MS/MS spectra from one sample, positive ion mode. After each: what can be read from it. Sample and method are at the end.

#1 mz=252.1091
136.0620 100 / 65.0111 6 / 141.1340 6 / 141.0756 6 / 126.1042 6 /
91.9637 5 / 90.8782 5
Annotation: Likely formula C10H13N5O3 ([M+H]+, ion C10H14N5O3+). Estimated probability 0.88. Retention 333 s.
Chance of each structure for C10H13N5O3 [M+H]+: 0.35 cordycepin, Nc1ncnc2c1ncn2C1OC(CO)CC1O; 0.06 5'-deoxyadenosine, CC1OC(n2cnc3c(N)ncnc32)C(O)C1O; 0.03 Deoxyadenosine, Nc1ncnc2c1ncn2C1CC(O)C(CO)O1; 0.56 none of these
Annotated peaks: 136.0620 = C5H6N5+

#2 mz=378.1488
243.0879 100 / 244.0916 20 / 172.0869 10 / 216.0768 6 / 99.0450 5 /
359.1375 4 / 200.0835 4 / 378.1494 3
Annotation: [M+H]+ of C17H20N4O6, probably Riboflavin, Cc1cc2nc3c(=O)[nH]c(=O)nc-3n(CC(O)C(O)C(O)CO)c2cc1C. What was isolated is the M+1 isotope of that ion. Estimated probability 0.82. Retention 439 s.

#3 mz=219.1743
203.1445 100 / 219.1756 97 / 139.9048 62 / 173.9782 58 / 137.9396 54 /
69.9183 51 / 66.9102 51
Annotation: Best ion formula, uncertain: C15H23O+. A better scan would help confirm this. Much of the strong signal is not assigned to this ion. Retention 813 s.

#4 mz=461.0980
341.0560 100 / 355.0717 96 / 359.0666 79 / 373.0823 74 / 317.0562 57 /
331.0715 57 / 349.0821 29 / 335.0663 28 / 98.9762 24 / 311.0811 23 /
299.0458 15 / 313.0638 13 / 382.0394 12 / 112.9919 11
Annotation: Reads as iron adduct ion (FeC17H27NO10+). Estimated probability 0.71. Retention 432 s.

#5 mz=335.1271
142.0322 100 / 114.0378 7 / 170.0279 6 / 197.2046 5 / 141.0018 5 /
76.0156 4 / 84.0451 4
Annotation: Formula candidates: C13H23N2O6S+ 0.16. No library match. Retention 449 s.

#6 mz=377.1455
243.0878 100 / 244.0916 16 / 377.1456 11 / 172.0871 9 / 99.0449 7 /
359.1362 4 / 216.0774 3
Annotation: [M+H]+ of C17H20N4O6, probably Riboflavin, Cc1cc2nc3c(=O)[nH]c(=O)nc-3n(CC(O)C(O)C(O)CO)c2cc1C. Likely class: Pteridines and derivatives. Estimated probability 0.88. Retention 440 s.
Chance of each structure for C17H20N4O6 [M+H]+: 0.88 Riboflavin, Cc1cc2nc3c(=O)[nH]c(=O)nc-3n(CC(O)C(O)C(O)CO)c2cc1C; 0.12 none of these
Annotated peaks: 99.0449 = C5H7O2+; 172.0871 = C10H10N3+; 243.0878 = C12H11N4O2+; 377.1456 = C17H21N4O6+ (precursor)

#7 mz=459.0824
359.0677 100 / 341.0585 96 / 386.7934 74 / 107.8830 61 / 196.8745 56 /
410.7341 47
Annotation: Reads as inorganic or metal-containing ion. Estimated probability 0.65. Retention 443 s.

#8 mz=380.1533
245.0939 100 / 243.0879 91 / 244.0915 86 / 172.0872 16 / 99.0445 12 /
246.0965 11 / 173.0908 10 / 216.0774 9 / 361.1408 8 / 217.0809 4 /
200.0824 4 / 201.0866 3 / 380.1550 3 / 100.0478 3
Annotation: By mass alone: 172.0872 C10H10N3+, 99.0445 C5H7O2+. Formula: undetermined. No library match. Retention 434 s.

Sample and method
Mass spectrometer: Thermo Fusion
Run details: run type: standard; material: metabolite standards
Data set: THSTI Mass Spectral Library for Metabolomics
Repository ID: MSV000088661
